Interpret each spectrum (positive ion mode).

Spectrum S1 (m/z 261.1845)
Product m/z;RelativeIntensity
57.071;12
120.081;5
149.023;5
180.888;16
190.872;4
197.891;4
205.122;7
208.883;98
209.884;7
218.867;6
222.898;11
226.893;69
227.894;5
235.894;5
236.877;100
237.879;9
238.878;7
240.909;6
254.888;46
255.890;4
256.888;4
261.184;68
Ion formula probably C17H25O2+. A better scan would help confirm this. Some main peaks are unassigned, so the spectrum may be mixed. tR 6 s.

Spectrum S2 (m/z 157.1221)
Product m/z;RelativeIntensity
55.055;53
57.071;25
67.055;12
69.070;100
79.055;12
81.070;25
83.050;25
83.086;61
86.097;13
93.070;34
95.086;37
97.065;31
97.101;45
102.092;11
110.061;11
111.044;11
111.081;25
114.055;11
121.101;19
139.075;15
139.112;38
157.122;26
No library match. No formula scored well. Mass differences fit H2O to 139.112, 2 H2O to 121.101, C2H6O to 111.081, C2H4O2 to 97.101. Small ions: 102.092 C5H12NO+, 97.101 C7H13+, 95.086 C7H11+, 86.097 C5H12N+, 83.086 C6H11+, 83.050 C5H7O+, 81.070 C6H9+, 69.070 C5H9+, 67.055 C5H7+, 57.071 C4H9+, 55.055 C4H7+. tR 8 s.

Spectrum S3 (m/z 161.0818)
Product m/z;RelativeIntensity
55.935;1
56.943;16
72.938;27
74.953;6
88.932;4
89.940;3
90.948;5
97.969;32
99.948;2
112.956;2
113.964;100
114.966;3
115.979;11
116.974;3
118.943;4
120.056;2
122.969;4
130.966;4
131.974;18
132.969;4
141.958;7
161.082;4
Likely inorganic or metal-containing ion. tR 8 s.

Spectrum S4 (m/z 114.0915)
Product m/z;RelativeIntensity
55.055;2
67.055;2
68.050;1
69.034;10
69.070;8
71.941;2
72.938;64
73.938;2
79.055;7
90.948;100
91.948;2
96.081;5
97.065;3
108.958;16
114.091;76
Ion formula probably C6H12NO+. Some main peaks are unassigned, so the spectrum may be mixed. tR 9 s.

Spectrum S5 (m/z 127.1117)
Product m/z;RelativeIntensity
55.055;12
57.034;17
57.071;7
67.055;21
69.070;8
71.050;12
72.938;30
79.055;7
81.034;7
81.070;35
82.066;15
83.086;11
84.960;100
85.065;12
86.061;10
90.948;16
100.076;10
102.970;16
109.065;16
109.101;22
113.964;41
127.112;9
Ion formula C8H15O+; adduct and structure open. Some main peaks are unassigned, so the spectrum may be mixed. tR 11 s.

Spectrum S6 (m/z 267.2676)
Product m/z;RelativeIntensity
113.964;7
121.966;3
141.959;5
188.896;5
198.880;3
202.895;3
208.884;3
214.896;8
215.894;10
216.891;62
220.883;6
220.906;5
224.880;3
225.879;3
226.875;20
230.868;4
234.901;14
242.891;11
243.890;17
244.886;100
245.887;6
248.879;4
Ion formula C18H35O+; adduct and structure open. A better scan would help confirm this. Some main peaks are unassigned, so the spectrum may be mixed. tR 13 s.

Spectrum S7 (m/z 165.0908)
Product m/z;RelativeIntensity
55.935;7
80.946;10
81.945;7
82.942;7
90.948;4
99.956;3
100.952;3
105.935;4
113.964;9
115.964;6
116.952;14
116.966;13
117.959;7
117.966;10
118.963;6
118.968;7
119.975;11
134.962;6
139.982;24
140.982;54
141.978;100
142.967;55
Ion formula probably C10H13O2+. Some main peaks are unassigned, so the spectrum may be mixed. tR 13 s.

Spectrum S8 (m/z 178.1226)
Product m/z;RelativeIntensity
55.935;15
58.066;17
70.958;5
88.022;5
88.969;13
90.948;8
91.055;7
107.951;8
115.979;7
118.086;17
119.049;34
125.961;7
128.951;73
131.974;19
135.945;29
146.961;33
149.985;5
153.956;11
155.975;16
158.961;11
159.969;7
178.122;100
Ion formula probably C11H16NO+. The call may need more than this one scan. Some main peaks are unassigned, so the spectrum may be mixed. tR 15 s.

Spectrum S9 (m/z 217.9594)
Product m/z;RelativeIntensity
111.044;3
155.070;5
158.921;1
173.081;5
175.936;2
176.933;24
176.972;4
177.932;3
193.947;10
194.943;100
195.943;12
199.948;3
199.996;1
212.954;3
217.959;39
Likely inorganic or metal-containing ion. tR 17 s.

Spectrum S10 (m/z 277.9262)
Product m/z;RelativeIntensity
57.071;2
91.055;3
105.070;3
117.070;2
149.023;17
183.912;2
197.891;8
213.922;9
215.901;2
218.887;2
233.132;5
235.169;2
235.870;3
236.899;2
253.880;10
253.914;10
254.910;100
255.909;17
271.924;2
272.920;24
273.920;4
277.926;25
Likely inorganic or metal-containing ion. tR 18 s.

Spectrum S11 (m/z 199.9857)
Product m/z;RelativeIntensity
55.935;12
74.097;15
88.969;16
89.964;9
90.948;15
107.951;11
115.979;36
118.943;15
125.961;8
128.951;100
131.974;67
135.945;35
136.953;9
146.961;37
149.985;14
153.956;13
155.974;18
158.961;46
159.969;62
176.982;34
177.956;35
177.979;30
Likely inorganic or metal-containing ion. tR 18 s.

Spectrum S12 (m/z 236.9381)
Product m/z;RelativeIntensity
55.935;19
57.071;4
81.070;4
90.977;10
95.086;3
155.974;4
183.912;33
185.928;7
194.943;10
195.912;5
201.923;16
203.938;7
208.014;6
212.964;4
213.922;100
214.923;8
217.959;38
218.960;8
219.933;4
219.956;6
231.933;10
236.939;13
Likely inorganic or metal-containing ion. tR 19 s.

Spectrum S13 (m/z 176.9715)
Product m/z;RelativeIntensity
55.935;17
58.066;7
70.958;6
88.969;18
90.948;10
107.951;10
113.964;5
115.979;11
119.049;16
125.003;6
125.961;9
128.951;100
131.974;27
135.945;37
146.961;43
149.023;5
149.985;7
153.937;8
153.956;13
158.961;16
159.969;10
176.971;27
Likely inorganic or metal-containing ion. tR 19 s.

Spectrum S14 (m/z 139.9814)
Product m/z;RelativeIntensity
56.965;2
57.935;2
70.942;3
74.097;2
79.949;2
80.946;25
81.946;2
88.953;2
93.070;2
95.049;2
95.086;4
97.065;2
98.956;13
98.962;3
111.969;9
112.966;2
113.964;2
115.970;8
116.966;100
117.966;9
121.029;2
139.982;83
Likely inorganic or metal-containing ion. A better scan would help confirm this. tR 19 s.

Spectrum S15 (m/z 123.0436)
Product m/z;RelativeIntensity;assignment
53.039;4;C4H5+ loss of C3H2O2
67.055;12;C5H7+ loss of C2O2
68.050;3;
79.055;14;C6H7+ loss of CO2
80.050;4;
80.946;4;
81.045;3;
81.070;20;
82.066;2;
83.061;3;
94.065;8;
95.049;100;C6H7O+ loss of CO
95.086;10;
96.045;20;
96.053;4;
100.025;5;
105.034;10;C7H5O+ loss of H2O
105.045;3;
107.060;3;
112.039;2;
116.966;16;
123.044;54;precursor
Likely formula C7H6O2 ([M+H]+, ion C7H7O2+). tR 22 s.

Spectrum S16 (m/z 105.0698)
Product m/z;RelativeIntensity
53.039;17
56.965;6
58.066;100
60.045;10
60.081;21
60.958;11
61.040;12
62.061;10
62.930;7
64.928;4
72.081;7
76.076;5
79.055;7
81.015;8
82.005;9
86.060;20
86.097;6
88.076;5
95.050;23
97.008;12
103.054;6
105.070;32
Ion formula C8H9+; adduct and structure open. Possibly formed in the source. tR 24 s.

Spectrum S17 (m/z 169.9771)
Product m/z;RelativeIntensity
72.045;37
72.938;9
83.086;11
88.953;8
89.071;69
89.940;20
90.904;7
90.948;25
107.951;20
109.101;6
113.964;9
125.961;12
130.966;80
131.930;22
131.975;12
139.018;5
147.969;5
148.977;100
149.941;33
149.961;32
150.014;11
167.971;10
Likely inorganic or metal-containing ion. tR 25 s.

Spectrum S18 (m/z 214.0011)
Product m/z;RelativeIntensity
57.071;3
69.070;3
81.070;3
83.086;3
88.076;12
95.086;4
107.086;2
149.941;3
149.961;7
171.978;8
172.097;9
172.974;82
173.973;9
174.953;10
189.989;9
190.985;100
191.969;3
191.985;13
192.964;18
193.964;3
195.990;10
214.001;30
Likely inorganic or metal-containing ion. tR 31 s.

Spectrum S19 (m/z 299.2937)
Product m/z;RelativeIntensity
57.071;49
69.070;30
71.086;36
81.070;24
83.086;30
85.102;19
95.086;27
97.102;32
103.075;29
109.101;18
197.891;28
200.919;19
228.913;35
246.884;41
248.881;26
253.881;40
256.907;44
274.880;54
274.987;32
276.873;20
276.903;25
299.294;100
Likely formula C19H38O2 ([M+H]+, ion C19H39O2+). tR 31 s.

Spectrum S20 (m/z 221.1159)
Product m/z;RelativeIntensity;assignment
57.071;35;C4H9+
58.066;22;
81.070;20;C6H9+
84.960;16;
90.977;76;
95.086;21;C7H11+
109.101;17;C8H13+
111.080;18;C7H11O+
119.049;21;C8H7O+
133.101;17;C10H13+ loss of C3H4O3
161.096;34;C11H13O+ loss of C2H4O2
161.132;14;
165.054;36;C9H9O3+ loss of C4H8
165.091;19;C10H13O2+ loss of C3H4O
178.122;32;
179.106;23;C11H15O2+ loss of C2H2O
193.159;17;
196.905;17;
196.938;70;
198.977;29;
203.107;16;C13H15O2+ loss of H2O
221.116;100;precursor
Ion formula probably C13H17O3+. The call may need more than this one scan. tR 31 s.

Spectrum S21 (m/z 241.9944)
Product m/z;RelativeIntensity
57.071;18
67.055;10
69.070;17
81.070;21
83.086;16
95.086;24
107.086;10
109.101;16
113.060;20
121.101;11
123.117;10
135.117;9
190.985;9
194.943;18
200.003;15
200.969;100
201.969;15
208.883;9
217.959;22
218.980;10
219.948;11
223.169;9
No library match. No formula scored well. tR 32 s.

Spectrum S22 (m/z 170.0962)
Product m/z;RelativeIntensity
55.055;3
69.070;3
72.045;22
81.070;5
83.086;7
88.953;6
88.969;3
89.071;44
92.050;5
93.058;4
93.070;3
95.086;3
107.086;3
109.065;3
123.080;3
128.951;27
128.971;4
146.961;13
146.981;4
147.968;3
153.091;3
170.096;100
Ion formula probably C12H12N+. Some main peaks are unassigned, so the spectrum may be mixed. tR 33 s.

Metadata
Acquired on: Q Exactive
Run details: run type: blank; method: polar-C18, positive PRM, Q Exactive Plus
Dataset: Massive UTEP BB Pos PRM 04192019
Repository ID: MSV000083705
